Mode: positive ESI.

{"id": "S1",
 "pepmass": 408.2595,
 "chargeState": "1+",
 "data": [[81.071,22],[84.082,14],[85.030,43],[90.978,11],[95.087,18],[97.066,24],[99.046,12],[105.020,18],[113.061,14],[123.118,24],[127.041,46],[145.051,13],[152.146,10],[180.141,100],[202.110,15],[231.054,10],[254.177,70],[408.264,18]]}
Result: Best ion formula, uncertain: C19H38NO8+. This scan alone may not settle the call. It comes off at 3.9 min.

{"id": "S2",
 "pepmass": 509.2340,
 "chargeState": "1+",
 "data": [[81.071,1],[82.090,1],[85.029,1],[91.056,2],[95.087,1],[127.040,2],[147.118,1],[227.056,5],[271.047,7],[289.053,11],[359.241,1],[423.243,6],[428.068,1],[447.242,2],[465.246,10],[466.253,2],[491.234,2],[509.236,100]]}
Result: Best ion formula, uncertain: C24H38NaO10+. This scan alone may not settle the call. Estimated probability 0.76. It comes off at 3.8 min.
Peak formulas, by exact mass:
85.029 = C4H5O2+
127.040 = C6H7O3+
227.056 = C10H11O6+
271.047 = C11H11O8+
289.053 = C9H14NaO9+
465.246 = C23H38NaO8+ loss of CO2
509.236 = C24H38NaO10+ precursor

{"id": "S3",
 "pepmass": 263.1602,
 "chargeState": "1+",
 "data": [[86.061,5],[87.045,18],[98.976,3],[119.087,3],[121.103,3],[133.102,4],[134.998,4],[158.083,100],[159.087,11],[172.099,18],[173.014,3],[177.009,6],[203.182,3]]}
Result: Best ion formula, uncertain: C11H23N2O5+. This scan alone may not settle the call. Estimated probability 0.81. It comes off at 3.8 min.
Peak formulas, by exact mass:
86.061 = C4H8NO+
87.045 = C4H7O2+
158.083 = C10H10N2+•
172.099 = C11H12N2+•

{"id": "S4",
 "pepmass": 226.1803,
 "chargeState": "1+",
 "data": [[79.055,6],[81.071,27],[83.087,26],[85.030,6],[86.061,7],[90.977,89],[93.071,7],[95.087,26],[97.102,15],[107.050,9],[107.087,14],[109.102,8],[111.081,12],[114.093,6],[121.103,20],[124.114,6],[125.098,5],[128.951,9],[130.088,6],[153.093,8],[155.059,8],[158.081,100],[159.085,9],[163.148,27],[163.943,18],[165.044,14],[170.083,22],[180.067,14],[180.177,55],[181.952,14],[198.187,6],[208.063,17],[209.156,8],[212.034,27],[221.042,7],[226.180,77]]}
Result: Ion formula C13H24NO2+; adduct and structure open. This scan alone may not settle the call. Some main peaks are unassigned, so the spectrum may be mixed. It comes off at 3.8 min.

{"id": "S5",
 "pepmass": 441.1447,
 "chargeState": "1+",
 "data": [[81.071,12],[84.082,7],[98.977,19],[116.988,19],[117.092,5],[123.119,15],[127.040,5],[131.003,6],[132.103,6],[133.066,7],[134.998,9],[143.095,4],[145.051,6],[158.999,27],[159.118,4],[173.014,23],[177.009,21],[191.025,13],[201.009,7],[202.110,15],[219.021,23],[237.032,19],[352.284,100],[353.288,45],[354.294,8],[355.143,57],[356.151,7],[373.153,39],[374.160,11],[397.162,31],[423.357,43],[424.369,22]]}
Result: Fragments with one fitting formula: 145.051 C7H5N4+, 117.092 C6H13O2+, 84.082 C5H10N+, 81.071 C6H9+. It comes off at 3.6 min.

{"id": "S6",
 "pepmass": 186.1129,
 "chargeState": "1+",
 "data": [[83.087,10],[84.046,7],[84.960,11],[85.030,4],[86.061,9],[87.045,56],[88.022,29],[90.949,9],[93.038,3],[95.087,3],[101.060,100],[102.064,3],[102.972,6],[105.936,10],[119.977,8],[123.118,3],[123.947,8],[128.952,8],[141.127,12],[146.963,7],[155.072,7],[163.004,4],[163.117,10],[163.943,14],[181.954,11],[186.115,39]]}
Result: Best ion formula, uncertain: C9H16NO3+. Estimated probability 0.78. It comes off at 3.7 min.
Peak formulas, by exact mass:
87.045 = C4H7O2+ loss of C5H9NO
101.060 = C5H9O2+ loss of C4H7NO

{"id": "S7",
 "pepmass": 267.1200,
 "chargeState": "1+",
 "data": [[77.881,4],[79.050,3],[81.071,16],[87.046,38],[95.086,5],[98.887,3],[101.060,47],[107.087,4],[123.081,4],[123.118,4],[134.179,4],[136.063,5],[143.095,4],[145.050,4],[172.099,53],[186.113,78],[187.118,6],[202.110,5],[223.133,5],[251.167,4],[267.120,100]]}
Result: Fragments with one fitting formula: 123.118 C9H15+, 123.081 C8H11O+, 101.060 C5H9O2+, 95.086 C7H11+. It comes off at 3.6 min.

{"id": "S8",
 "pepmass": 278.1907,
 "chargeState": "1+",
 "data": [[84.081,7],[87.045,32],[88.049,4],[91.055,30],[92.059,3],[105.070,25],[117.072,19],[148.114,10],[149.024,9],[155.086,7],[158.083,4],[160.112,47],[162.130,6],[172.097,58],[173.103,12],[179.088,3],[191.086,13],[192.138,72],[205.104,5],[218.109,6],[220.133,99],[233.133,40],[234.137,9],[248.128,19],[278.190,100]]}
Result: Ion formula C20H24N+; adduct and structure open. Some main peaks are unassigned, so the spectrum may be mixed. It comes off at 3.9 min.

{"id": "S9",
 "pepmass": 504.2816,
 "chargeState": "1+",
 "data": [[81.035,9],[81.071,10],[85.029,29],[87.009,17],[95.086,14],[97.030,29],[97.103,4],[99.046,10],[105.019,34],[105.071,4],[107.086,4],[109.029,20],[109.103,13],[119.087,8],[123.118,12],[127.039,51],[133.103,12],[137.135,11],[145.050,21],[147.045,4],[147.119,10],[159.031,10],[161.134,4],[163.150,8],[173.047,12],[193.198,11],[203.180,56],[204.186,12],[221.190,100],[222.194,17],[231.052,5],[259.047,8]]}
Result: Ion C24H42NO10+, likely [M+NH4]+ of C24H38O10; structure open. Estimated probability 0.80. It comes off at 3.8 min.
Peak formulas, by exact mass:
85.029 = C4H5O2+
87.009 = C3H3O3+
95.086 = C7H11+
105.019 = C3H5O4+
105.071 = C8H9+
109.029 = C6H5O2+
127.039 = C6H7O3+
145.050 = C6H9O4+
159.031 = C9H5NO2+•
173.047 = C10H7NO2+•
203.180 = C15H23+
221.190 = C15H25O+

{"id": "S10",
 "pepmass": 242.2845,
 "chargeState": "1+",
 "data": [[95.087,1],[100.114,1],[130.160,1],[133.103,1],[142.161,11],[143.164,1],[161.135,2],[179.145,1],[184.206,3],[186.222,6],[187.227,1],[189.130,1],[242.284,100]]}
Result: Ion formula C16H36N+; adduct and structure open. This scan alone may not settle the call. It comes off at 3.9 min.

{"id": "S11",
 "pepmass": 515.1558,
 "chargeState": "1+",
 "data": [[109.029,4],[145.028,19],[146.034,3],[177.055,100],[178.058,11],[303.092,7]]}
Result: Ion C26H27O11+, likely [M+H]+ of C26H26O11; structure open. Class: Cinnamic acids and derivatives. Estimated probability 0.71. It comes off at 3.7 min.
Peak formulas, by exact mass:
109.029 = C6H5O2+
145.028 = C9H5O2+
177.055 = C10H9O3+
Chance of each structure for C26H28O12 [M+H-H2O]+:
0.09 COc1cc(C=CC(=O)OC2C(O)C(O)C(O)C(OC(=O)C=Cc3ccc(O)c(OC)c3)C2O)ccc1O
0.06 COc1cc(C=CC(=O)OC2C(O)C(O)C(OC(=O)C=Cc3ccc(O)c(OC)c3)C(O)C2O)ccc1O
0.85 not listed

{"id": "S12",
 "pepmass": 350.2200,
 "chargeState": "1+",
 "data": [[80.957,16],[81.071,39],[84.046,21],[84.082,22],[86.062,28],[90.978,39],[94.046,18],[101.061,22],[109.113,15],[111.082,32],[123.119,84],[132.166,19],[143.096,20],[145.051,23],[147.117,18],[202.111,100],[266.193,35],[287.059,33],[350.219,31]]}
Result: Fragments with one fitting formula: 147.117 C11H15+, 101.061 C5H9O2+. It comes off at 3.7 min.

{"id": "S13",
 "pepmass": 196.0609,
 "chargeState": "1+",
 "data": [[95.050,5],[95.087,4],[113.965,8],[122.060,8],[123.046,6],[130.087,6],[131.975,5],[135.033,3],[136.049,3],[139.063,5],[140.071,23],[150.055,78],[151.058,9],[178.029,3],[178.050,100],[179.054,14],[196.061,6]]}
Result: [M+H]+ of C9H9NO4; best candidate, uncertain: 2-Hydroxy-7-methoxy-2H-1,4-benzoxazin-3(4H)-one, COc1ccc2c(c1)OC(O)C(=O)N2. Estimated probability 0.54. It comes off at 3.9 min.
Peak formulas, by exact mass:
95.050 = C6H7O+
122.060 = C7H8NO+ loss of C2H2O3
140.071 = C7H10NO2+ loss of C2O2
150.055 = C8H8NO2+ loss of CH2O2
178.050 = C9H8NO3+ loss of H2O
196.061 = C9H10NO4+ precursor
Chance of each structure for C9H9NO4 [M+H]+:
0.54 2-Hydroxy-7-methoxy-2H-1,4-benzoxazin-3(4H)-one, COc1ccc2c(c1)OC(O)C(=O)N2
0.46 not listed

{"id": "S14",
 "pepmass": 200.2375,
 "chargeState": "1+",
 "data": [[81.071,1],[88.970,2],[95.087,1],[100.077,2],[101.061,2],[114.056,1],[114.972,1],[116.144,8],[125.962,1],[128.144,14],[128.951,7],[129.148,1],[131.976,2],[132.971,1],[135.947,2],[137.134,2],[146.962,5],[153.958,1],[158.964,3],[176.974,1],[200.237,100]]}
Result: Best ion formula, uncertain: C13H30N+. It comes off at 3.8 min.

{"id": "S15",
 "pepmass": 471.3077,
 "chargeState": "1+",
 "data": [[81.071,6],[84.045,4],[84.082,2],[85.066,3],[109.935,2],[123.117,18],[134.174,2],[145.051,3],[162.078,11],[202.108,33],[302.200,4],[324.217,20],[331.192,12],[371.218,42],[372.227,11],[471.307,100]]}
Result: Best ion formula, uncertain: C24H43N2O7+. Estimated probability 0.78. It comes off at 3.7 min.
Peak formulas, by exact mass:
81.071 = C6H9+
84.045 = C4H6NO+
84.082 = C5H10N+
123.117 = C9H15+
202.108 = C9H16NO4+
324.217 = C18H30NO4+
371.218 = C18H31N2O6+
372.227 = C18H32N2O6+•
471.307 = C24H43N2O7+ precursor

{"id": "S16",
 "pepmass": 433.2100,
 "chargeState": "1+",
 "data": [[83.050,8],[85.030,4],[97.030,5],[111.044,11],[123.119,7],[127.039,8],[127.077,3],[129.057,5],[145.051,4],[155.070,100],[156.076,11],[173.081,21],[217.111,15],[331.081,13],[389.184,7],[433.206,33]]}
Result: Fragments with one fitting formula: 111.044 C6H7O2+, 83.050 C5H7O+. It comes off at 3.8 min.

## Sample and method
Sample origin: Zea mays
MS platform: Q-Exactive
Sample: health: healthy; method: Q-Exactive LC-MS/MS
Study: 3D-Maize I
MassIVE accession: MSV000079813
